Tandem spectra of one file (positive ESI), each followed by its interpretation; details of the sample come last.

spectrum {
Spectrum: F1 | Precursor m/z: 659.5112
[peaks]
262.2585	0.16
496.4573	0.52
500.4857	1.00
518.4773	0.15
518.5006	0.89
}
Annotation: C36H72N2O6P+; most likely C36H71N2O6P as [M+H]+. No structure assigned. Class: Organic phosphoric acids and derivatives. (p = 0.90). RT = 5.5 min

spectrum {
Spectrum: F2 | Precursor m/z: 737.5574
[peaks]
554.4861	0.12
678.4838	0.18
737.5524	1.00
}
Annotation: C40H79N2NaO6P+; most likely C40H79N2O6P as [M+Na]+. No structure assigned. (p = 0.99). RT = 5.7 min.
Assigned peaks: 678.4838: C37H70NNaO6P+ (C3H9N lost); 737.5524: C40H79N2NaO6P+ precursor

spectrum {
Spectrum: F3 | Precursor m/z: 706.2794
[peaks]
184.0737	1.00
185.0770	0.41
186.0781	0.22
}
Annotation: No annotation. RT = 5.8 min

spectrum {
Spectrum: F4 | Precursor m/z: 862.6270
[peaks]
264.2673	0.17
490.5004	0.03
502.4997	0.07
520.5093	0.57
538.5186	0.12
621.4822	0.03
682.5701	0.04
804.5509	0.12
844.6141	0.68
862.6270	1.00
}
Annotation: A weak lead: Hex2Cer 34:1;O2, C46H87NO13, [M+H]+. (p = 0.66). RT = 5.9 min.
Assigned peaks: 264.2673: C18H34N+; 490.5004: C33H64NO+; 502.4997: C34H64NO+; 520.5093: C34H66NO2+; 538.5186: C34H68NO3+; 804.5509: C42H78NO13+ (C4H10 lost); 844.6141: C46H86NO12+ (H2O lost); 862.6270: C46H88NO13+ precursor

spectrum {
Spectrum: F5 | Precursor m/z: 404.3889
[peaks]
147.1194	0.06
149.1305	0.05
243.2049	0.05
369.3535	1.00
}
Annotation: Neutral losses: H2O + NH3 to 369.3535. Tentative formulas, best first: C27H50NO+ 0.78. Top candidate: [M+H]+ of C27H49NO. RT = 6.0 min

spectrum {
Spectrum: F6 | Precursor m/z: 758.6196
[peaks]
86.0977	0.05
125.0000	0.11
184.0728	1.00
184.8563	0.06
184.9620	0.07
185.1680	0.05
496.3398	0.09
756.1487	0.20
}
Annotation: C42H85N3O6P+; most likely C42H81N2O6P as [M+NH4]+. No structure assigned. (p = 0.81). RT = 6.2 min.
Assigned peaks: 125.0000: C2H6O4P+

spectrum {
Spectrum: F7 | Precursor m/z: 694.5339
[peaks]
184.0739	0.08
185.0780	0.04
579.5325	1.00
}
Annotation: Tentative composition C37H77NO8P+. RT = 6.4 min

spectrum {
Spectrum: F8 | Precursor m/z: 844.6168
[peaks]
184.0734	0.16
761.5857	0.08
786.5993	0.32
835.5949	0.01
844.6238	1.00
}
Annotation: Tentative composition C48H88NNaO7P+. A better scan would help confirm this. RT = 6.7 min

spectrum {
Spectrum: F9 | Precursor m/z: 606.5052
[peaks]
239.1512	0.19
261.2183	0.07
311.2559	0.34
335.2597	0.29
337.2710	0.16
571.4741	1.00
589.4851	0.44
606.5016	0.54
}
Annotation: Tentative formulas, best first: C37H68NO5+ 0.15. RT = 6.8 min

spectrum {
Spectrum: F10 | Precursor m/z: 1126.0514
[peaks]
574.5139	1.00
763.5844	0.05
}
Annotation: Tentative composition C70H138N2NaO6+. This ion alone may not settle the call. RT = 7.2 min

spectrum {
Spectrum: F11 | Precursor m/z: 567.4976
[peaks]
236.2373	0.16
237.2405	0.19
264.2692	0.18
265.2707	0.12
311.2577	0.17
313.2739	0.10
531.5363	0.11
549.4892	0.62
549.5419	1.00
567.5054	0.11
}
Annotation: The ion is C35H67O5+. Some main peaks are unassigned, so the spectrum may be mixed. RT = 7.5 min

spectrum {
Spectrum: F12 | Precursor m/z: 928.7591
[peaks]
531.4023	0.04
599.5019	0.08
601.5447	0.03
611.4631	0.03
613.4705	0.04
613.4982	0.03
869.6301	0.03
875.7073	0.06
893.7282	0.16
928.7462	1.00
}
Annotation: Tentative composition C57H102NO8+. A better scan would help confirm this. (p = 0.88). RT = 8.4 min.
Assigned peaks: 531.4023: C33H55O5+; 599.5019: C39H67O4+; 601.5447: C39H71NO3+•; 611.4631: C39H63O5+; 875.7073: C57H95O6+ (2 H2O + NH3 lost); 893.7282: C57H97O7+ (H2O + NH3 lost)

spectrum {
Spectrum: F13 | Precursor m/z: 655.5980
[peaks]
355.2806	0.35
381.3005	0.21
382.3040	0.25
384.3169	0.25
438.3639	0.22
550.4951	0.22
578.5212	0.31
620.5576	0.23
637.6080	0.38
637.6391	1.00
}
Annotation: Tentative composition C39H79N2O5+. RT = 8.4 min

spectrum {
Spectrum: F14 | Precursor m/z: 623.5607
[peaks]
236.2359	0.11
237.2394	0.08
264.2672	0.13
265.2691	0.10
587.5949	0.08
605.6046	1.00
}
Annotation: The ion is C39H75O5+. Some main peaks are unassigned, so the spectrum may be mixed. RT = 8.5 min

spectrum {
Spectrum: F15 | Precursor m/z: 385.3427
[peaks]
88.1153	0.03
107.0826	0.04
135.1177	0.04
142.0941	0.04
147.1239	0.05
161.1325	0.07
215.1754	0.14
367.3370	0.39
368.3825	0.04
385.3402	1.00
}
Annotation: Low-mass fragments fit 161.1325 C12H17+, 147.1239 C5H15N4O+, 135.1177 C10H15+. RT = 8.9 min

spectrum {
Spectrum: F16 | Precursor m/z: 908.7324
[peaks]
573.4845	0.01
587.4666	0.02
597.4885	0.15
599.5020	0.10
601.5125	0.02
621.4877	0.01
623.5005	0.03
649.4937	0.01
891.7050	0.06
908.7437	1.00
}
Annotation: C57H98NO7+; most likely C57H94O7 as [M+NH4]+. No structure assigned. Class: Glycerolipids. (p = 0.97). RT = 9.4 min.
Assigned peaks: 573.4845: C37H65O4+; 587.4666: C37H63O5+; 597.4885: C39H65O4+; 599.5020: C39H67O4+; 621.4877: C41H65O4+; 623.5005: C41H67O4+; 891.7050: C57H95O7+ (NH3 lost); 908.7437: C57H98NO7+ precursor

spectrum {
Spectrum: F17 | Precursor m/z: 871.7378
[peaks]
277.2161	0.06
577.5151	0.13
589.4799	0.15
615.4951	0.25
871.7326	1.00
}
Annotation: Tentative composition C55H99O7+. RT = 9.5 min.
Assigned peaks: 277.2161: C18H29O2+; 577.5151: C37H69O4+; 589.4799: C37H65O5+; 615.4951: C39H67O5+; 871.7326: C55H99O7+ precursor

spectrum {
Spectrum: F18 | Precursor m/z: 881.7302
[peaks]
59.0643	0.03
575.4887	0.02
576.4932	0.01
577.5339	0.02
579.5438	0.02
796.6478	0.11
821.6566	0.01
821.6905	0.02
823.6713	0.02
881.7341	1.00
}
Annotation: Tentative composition C55H97N2O6+. This ion alone may not settle the call. (p = 0.63). RT = 9.6 min.
Assigned peaks: 575.4887: C36H65NO4+•; 576.4932: C40H64O2+•; 577.5339: C41H69O+; 579.5438: C36H71N2O3+; 821.6566: C52H87NO6+•; 821.6905: C53H91NO5+•; 823.6713: C52H89NO6+•; 881.7341: C55H97N2O6+ precursor

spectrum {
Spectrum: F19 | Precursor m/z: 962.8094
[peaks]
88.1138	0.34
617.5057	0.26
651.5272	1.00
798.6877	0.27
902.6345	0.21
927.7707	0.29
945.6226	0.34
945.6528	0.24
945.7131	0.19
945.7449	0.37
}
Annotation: Neutral losses: H2O + NH3 to 927.7707. RT = 9.8 min

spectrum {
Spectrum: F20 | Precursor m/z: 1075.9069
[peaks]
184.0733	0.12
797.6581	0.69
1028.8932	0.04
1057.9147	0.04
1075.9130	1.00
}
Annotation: Tentative composition C66H123O10+. This ion alone may not settle the call. RT = 9.8 min

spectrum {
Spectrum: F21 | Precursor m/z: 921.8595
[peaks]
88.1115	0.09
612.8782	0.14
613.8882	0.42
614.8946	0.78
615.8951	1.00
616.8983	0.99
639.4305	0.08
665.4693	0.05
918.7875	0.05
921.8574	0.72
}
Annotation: Tentative composition C57H113N2O6+. This ion alone may not settle the call. RT = 10.4 min

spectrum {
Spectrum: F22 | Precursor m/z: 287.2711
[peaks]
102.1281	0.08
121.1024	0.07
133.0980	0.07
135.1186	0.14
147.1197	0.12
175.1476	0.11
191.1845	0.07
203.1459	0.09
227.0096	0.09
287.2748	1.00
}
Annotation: Tentative composition C21H35+. A better scan would help confirm this. RT = 11.0 min

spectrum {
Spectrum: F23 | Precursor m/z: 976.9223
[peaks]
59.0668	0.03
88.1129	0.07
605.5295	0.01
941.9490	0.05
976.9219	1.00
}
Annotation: Tentative composition C62H122NO6+. A better scan would help confirm this. RT = 11.1 min

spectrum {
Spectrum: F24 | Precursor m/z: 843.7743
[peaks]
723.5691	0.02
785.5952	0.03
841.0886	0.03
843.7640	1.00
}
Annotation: Tentative composition C53H104NaO5+. This ion alone may not settle the call. RT = 11.2 min

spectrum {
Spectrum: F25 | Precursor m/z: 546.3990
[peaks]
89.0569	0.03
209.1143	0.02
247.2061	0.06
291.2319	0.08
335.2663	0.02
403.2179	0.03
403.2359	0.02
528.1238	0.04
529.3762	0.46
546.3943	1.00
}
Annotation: No confident match or formula. RT = 12.4 min

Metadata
Sample metadata: run type: pooled QC
Dataset: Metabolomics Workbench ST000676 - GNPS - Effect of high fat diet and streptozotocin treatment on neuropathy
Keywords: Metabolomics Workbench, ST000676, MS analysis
